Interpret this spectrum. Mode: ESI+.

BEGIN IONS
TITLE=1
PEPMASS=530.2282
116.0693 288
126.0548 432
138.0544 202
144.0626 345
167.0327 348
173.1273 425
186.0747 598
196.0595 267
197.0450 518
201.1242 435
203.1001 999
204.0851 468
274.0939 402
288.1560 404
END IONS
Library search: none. No formula scored well. Fragments with one fitting formula: 116.0693 C5H10NO2+. RT 1.1 min.

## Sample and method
Species: Homo sapiens
MS platform: maXis
This injection: material: plasma
Project: S aureus infection biomarkers
